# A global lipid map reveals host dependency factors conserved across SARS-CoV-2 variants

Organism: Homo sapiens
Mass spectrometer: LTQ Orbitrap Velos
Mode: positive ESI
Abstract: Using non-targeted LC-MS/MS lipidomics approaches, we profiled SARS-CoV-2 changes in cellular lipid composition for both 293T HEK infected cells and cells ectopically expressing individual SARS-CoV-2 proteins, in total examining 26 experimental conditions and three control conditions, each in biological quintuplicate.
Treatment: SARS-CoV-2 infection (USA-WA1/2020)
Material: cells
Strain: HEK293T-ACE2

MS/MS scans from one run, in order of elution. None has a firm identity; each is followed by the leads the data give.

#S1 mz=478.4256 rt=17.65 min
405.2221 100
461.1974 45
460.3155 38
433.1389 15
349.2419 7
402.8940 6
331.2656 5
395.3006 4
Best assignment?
Ion formula probably C30H56NO3+. This scan alone may not settle the call. Much of the strong signal is not assigned to this ion.

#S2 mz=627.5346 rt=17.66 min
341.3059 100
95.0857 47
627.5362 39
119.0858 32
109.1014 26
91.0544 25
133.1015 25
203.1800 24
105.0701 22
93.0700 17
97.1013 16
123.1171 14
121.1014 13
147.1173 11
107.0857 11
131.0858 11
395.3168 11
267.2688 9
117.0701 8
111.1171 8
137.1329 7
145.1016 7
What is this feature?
Ion formula probably C41H71O4+.
Assigned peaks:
- 91.0544: C7H7+
- 93.0700: C7H9+
- 95.0857: C7H11+
- 97.1013: C7H13+
- 105.0701: C8H9+
- 107.0857: C8H11+
- 109.1014: C8H13+
- 111.1171: C8H15+
- 117.0701: C9H9+
- 119.0858: C9H11+
- 121.1014: C9H13+
- 123.1171: C9H15+
- 131.0858: C10H11+
- 133.1015: C10H13+
- 137.1329: C10H17+
- 145.1016: C11H13+
- 147.1173: C11H15+
- 203.1800: C15H23+
- 267.2688: C18H35O+
- 341.3059: C21H41O3+
- 395.3168: C24H43O4+
- 627.5362: precursor

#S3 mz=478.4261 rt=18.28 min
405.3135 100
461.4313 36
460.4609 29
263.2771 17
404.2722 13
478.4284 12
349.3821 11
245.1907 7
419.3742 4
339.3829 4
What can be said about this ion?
Ion formula probably C30H56NO3+. This scan alone may not settle the call. Much of the strong signal is not assigned to this ion.

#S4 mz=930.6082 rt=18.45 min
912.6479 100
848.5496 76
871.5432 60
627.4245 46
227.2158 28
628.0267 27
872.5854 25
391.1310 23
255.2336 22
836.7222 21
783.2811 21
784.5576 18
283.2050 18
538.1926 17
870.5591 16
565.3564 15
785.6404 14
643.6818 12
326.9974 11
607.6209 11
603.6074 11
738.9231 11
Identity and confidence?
Ion formula probably C49H89NO13P+.

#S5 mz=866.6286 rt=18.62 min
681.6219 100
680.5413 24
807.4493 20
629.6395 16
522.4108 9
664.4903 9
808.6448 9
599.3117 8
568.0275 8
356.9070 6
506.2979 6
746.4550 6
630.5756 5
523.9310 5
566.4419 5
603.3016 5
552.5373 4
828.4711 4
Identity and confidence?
Ion formula probably C49H89NO9P+.

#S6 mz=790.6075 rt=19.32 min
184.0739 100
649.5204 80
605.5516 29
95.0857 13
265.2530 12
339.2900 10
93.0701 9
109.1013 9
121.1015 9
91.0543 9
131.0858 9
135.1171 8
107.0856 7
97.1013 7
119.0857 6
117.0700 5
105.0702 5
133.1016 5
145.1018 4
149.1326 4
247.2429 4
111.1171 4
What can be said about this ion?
By mass alone: 135.1171 C10H15+, 131.0858 C10H11+, 121.1015 C9H13+, 119.0857 C9H11+, 109.1013 C8H13+, 107.0856 C8H11+, 97.1013 C7H13+, 95.0857 C7H11+, 93.0701 C7H9+, 91.0543 C7H7+. No confident formula. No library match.

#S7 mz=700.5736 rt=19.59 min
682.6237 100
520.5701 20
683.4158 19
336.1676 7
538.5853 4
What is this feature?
Ion formula probably C40H78NO8+. This scan alone may not settle the call. Much of the strong signal is not assigned to this ion.

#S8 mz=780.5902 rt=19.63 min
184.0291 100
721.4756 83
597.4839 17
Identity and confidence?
A weak lead: PE 40:3, C45H84NO8P, [M+H-H2O]+.

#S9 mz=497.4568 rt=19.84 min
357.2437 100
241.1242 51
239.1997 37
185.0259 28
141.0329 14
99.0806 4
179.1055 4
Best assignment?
Ion formula probably C31H61O4+. This scan alone may not settle the call. Much of the strong signal is not assigned to this ion.

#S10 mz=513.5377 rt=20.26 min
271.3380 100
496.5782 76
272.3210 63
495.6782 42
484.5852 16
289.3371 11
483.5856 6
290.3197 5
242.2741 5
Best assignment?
Reads as inorganic or metal-containing ion. This scan alone may not settle the call. Estimated probability 0.78.

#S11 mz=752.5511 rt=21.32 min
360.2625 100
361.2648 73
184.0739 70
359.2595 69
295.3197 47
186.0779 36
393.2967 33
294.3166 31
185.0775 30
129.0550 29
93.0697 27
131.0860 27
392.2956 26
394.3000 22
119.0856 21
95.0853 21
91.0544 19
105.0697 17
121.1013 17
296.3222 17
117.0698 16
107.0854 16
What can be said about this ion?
By mass alone: 131.0860 C10H11+, 129.0550 C6H9O3+, 121.1013 C9H13+, 119.0856 C9H11+, 117.0698 C9H9+, 107.0854 C8H11+, 105.0697 C8H9+, 95.0853 C7H11+, 93.0697 C7H9+, 91.0544 C7H7+. Possible markers: 91.0544 (benzyl or tropylium). No confident formula. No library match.

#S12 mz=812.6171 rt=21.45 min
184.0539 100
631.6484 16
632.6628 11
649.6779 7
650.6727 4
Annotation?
Ion formula probably C46H87NO8P+. This scan alone may not settle the call.

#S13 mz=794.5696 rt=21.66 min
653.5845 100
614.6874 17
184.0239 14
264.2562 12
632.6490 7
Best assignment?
Composition C45H81NO8P+; not identified further. This scan alone may not settle the call.

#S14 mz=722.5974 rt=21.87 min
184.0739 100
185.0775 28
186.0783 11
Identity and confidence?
Tentative formulas, best first: C45H82NNaO2P+ 0.30. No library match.

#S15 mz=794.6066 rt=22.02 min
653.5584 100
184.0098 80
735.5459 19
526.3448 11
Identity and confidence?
Ion formula probably C44H86NNaO7P+. This scan alone may not settle the call.

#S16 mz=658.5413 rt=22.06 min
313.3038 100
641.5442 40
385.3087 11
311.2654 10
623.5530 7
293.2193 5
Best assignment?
Ion formula probably C41H72NO5+. Much of the strong signal is not assigned to this ion.

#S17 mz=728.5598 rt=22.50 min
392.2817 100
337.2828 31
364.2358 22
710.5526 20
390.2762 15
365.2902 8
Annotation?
Composition C41H79NO7P+; not identified further.

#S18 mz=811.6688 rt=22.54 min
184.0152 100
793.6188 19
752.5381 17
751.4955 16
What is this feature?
Likely the lipid SM 42:3;O2 (C47H91N2O6P, [M+H]+). This scan alone may not settle the call. Estimated probability 0.76.
Assigned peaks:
- 184.0152: C7H7NO3P+

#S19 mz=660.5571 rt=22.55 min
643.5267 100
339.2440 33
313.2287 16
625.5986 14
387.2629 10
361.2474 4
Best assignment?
Composition C41H74NO5+; not identified further. This scan alone may not settle the call.

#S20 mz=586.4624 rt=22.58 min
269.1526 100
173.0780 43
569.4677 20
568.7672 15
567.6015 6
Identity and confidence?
Composition C40H60NO2+; not identified further. This scan alone may not settle the call.

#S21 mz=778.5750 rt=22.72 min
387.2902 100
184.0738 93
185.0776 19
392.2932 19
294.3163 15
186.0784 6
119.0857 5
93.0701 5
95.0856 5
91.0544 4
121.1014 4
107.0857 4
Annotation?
Composition C45H81NO7P+; not identified further. Likely class: Glycerophospholipids. This scan alone may not settle the call. Estimated probability 0.93.
Assigned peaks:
- 91.0544: C7H7+
- 93.0701: C7H9+
- 95.0856: C7H11+
- 107.0857: C8H11+
- 119.0857: C9H11+
- 121.1014: C9H13+
- 184.0738: C5H15NO4P+
- 294.3163: C20H40N+
- 387.2902: C25H39O3+
- 392.2932: C20H43NO4P+

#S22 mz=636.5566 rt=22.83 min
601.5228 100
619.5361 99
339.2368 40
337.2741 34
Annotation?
Composition C39H74NO5+; not identified further.
